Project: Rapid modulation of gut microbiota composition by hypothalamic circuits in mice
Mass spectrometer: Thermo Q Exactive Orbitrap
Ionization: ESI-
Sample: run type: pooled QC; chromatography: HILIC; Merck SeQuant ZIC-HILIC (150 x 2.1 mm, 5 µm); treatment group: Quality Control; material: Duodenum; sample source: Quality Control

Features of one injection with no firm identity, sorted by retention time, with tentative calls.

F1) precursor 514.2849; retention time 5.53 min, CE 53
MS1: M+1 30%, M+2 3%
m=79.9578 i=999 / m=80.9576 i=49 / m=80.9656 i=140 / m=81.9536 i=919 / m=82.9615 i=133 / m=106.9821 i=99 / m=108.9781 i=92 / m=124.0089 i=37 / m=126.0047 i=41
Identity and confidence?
Likely Taurocholic acid, CC(CCC(=O)NCCS(=O)(=O)O)C1CCC2C3C(O)CC4CC(O)CCC4(C)C3CC(O)C12C or a close isomer (C26H45NO7S, [M-H]-). Class: Steroids and steroid derivatives. Confidence 0.76.
Candidates for C26H45NO7S [M-H]-, with the chance of each: taurohyocholic acid, CC(CCC(=O)NCCS(=O)(=O)O)C1CCC2C3C(O)C(O)C4CC(O)CCC4(C)C3CCC12C: 7%; Taurocholic acid, CC(CCC(=O)NCCS(=O)(=O)O)C1CCC2C3C(O)CC4CC(O)CCC4(C)C3CC(O)C12C: 6%; CC(CCC(=O)NCCS(=O)(=O)O)C1CCC2C3(O)CCC4CC(O)CCC4(C)C3CC(O)C12C: 4%; none of these: 83%
Peak assignments: 126.0047 = CH4NO6-; 108.9781 = CHO6-; 80.9656 = HO3S-

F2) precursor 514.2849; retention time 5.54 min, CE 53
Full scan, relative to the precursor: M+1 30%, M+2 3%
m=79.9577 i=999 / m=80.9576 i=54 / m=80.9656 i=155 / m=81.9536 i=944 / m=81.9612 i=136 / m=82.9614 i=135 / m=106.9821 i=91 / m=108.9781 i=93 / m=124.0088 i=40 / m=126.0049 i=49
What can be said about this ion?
Likely Taurocholic acid, CC(CCC(=O)NCCS(=O)(=O)O)C1CCC2C3C(O)CC4CC(O)CCC4(C)C3CC(O)C12C or a close isomer (C26H45NO7S, [M-H]-). Some main peaks are unassigned, so the spectrum may be mixed.

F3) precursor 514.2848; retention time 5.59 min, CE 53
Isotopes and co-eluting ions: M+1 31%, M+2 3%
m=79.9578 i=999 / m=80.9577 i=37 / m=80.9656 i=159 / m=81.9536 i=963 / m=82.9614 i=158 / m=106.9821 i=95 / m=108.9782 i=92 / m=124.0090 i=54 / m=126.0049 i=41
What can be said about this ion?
Likely Taurocholic acid, CC(CCC(=O)NCCS(=O)(=O)O)C1CCC2C3C(O)CC4CC(O)CCC4(C)C3CC(O)C12C or a close isomer (C26H45NO7S, [M-H]-). Class: Steroids and steroid derivatives. Confidence 0.76.
Candidates for C26H45NO7S [M-H]-, with the chance of each: taurohyocholic acid, CC(CCC(=O)NCCS(=O)(=O)O)C1CCC2C3C(O)C(O)C4CC(O)CCC4(C)C3CCC12C: 7%; Taurocholic acid, CC(CCC(=O)NCCS(=O)(=O)O)C1CCC2C3C(O)CC4CC(O)CCC4(C)C3CC(O)C12C: 6%; CC(CCC(=O)NCCS(=O)(=O)O)C1CCC2C3(O)CCC4CC(O)CCC4(C)C3CC(O)C12C: 4%; none of these: 83%
Peak assignments: 126.0049 = CH4NO6-; 108.9782 = CHO6-; 80.9656 = HO3S-

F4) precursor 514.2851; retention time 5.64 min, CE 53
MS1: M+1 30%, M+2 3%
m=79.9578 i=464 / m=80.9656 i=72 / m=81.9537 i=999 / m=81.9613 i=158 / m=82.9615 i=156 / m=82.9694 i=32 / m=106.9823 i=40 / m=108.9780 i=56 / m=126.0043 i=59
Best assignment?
Ion formula probably C26H44NO7S-. Some main peaks are unassigned, so the spectrum may be mixed.

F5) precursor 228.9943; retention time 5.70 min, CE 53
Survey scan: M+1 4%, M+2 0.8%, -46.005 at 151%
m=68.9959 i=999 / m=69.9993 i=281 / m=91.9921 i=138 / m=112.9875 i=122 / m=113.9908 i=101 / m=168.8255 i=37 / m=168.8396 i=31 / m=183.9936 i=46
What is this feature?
Composition C4H3F6O4-; not identified further. Class: Organooxygen compounds. This scan alone may not settle the call. Confidence 0.97.
Peak assignments: 68.9959 = CF3-

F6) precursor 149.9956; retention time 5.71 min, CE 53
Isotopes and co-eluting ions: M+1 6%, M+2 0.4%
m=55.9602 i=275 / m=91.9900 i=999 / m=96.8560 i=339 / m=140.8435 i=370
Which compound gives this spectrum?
Reads as inorganic or metal-containing ion. Confidence 0.65.

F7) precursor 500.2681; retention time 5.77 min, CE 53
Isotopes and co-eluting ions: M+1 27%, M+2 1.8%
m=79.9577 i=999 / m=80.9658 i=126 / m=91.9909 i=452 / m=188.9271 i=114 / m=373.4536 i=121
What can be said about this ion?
Ion C25H42NO7S-, likely [M-H]- of C25H43NO7S; structure open. This scan alone may not settle the call. Confidence 0.75.
Candidates for C25H43NO7S [M-H]-, with the chance of each: CC(CC(=O)NCCS(=O)(=O)O)C1CCC2C3C(O)CC4CC(O)CCC4(C)C3CC(O)C12C: 20%; CC12CCC(O)CC1CC(O)C1C2CC(O)C2(C)C(CCCC(=O)NCCS(=O)(=O)O)CCC12: 5%; COC(=O)CCC(C)C1CCC2C3C(NS(=O)(=O)O)CC4CC(O)CCC4(C)C3CC(O)C12C: 4%; CC(CCC(=O)NCS(=O)(=O)O)C1CCC2C3C(O)CC4CC(O)CCC4(C)C3CC(O)C12C: 4%; none of these: 67%
Peak assignments: 80.9658 = HO3S-

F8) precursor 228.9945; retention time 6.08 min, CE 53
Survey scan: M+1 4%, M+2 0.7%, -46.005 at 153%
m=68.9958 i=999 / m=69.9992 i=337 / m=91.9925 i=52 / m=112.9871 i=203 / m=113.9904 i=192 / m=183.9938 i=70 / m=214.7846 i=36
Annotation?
Composition C4H3F6O4-; not identified further. Class: Organooxygen compounds. This scan alone may not settle the call. Confidence 0.97.
Peak assignments: 68.9958 = CF3-

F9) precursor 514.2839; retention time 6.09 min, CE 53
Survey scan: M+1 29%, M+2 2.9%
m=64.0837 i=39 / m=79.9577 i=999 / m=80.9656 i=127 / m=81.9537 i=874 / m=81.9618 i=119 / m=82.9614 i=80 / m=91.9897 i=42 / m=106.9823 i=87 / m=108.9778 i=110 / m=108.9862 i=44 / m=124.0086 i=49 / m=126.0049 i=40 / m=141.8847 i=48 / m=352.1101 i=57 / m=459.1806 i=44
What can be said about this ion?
Likely Taurocholic acid, CC(CCC(=O)NCCS(=O)(=O)O)C1CCC2C3C(O)CC4CC(O)CCC4(C)C3CC(O)C12C or a close isomer (C26H45NO7S, [M-H]-). Class: Steroids and steroid derivatives. Confidence 0.76.
Candidates for C26H45NO7S [M-H]-, with the chance of each: taurohyocholic acid, CC(CCC(=O)NCCS(=O)(=O)O)C1CCC2C3C(O)C(O)C4CC(O)CCC4(C)C3CCC12C: 7%; Taurocholic acid, CC(CCC(=O)NCCS(=O)(=O)O)C1CCC2C3C(O)CC4CC(O)CCC4(C)C3CC(O)C12C: 6%; CC(CCC(=O)NCCS(=O)(=O)O)C1CCC2C3(O)CCC4CC(O)CCC4(C)C3CC(O)C12C: 4%; none of these: 83%
Peak assignments: 126.0049 = CH4NO6-; 108.9778 = CHO6-; 80.9656 = HO3S-

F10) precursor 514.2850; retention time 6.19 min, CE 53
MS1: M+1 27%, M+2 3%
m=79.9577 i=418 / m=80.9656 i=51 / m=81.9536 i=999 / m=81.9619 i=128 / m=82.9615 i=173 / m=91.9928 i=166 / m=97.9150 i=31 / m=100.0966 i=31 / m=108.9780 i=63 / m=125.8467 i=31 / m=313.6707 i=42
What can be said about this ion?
Ion formula probably C26H44NO7S-. Some main peaks are unassigned, so the spectrum may be mixed.

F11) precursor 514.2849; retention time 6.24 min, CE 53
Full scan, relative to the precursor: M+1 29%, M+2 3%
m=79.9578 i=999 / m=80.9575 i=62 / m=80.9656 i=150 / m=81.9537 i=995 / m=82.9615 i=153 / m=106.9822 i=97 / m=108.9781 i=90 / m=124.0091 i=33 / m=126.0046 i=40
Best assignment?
Likely Taurocholic acid, CC(CCC(=O)NCCS(=O)(=O)O)C1CCC2C3C(O)CC4CC(O)CCC4(C)C3CC(O)C12C or a close isomer (C26H45NO7S, [M-H]-). Class: Steroids and steroid derivatives. Confidence 0.76.
Candidates for C26H45NO7S [M-H]-, with the chance of each: taurohyocholic acid, CC(CCC(=O)NCCS(=O)(=O)O)C1CCC2C3C(O)C(O)C4CC(O)CCC4(C)C3CCC12C: 7%; Taurocholic acid, CC(CCC(=O)NCCS(=O)(=O)O)C1CCC2C3C(O)CC4CC(O)CCC4(C)C3CC(O)C12C: 6%; CC(CCC(=O)NCCS(=O)(=O)O)C1CCC2C3(O)CCC4CC(O)CCC4(C)C3CC(O)C12C: 4%; none of these: 83%
Peak assignments: 126.0046 = CH4NO6-; 108.9781 = CHO6-; 80.9656 = HO3S-

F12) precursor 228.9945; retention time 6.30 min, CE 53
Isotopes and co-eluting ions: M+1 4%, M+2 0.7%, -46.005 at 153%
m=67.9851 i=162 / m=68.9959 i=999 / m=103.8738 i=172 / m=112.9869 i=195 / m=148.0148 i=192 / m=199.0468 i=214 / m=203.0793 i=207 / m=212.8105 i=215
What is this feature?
Composition C4H3F6O4-; not identified further. This scan alone may not settle the call.

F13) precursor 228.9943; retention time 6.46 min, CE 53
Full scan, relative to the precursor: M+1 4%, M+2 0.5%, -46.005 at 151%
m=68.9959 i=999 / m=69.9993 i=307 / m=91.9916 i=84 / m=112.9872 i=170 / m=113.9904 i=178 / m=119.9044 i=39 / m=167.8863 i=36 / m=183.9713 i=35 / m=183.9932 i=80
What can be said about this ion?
Composition C4H3F6O4-; not identified further. Class: Organooxygen compounds. This scan alone may not settle the call. Confidence 0.97.
Peak assignments: 68.9959 = CF3-

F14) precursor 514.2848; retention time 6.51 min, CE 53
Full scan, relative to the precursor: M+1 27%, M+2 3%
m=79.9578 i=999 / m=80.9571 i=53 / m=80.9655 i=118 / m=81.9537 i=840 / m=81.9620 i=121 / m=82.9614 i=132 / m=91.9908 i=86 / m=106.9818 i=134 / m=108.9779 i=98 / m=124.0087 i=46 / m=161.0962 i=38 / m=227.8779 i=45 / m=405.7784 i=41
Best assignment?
Likely Taurocholic acid, CC(CCC(=O)NCCS(=O)(=O)O)C1CCC2C3C(O)CC4CC(O)CCC4(C)C3CC(O)C12C or a close isomer (C26H45NO7S, [M-H]-). Class: Steroids and steroid derivatives. Confidence 0.76.
Candidates for C26H45NO7S [M-H]-, with the chance of each: taurohyocholic acid, CC(CCC(=O)NCCS(=O)(=O)O)C1CCC2C3C(O)C(O)C4CC(O)CCC4(C)C3CCC12C: 7%; Taurocholic acid, CC(CCC(=O)NCCS(=O)(=O)O)C1CCC2C3C(O)CC4CC(O)CCC4(C)C3CC(O)C12C: 6%; CC(CCC(=O)NCCS(=O)(=O)O)C1CCC2C3(O)CCC4CC(O)CCC4(C)C3CC(O)C12C: 4%; none of these: 83%
Peak assignments: 108.9779 = CHO6-; 106.9818 = C2H3O3S-; 80.9655 = HO3S-

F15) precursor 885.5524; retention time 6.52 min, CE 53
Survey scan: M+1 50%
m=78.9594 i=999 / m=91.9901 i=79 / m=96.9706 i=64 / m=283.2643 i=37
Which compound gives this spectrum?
Probably PI 38:4, C47H83O13P, as [M-H]-. Confidence 0.81.
Peak assignments: 96.9706 = H2O4P-; 78.9594 = O3P-

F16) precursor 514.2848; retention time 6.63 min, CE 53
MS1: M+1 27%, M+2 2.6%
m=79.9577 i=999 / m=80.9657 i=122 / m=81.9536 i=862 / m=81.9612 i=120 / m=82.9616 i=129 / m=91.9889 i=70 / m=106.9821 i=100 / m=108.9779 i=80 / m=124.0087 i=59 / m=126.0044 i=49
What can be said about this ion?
Likely Taurocholic acid, CC(CCC(=O)NCCS(=O)(=O)O)C1CCC2C3C(O)CC4CC(O)CCC4(C)C3CC(O)C12C or a close isomer (C26H45NO7S, [M-H]-).
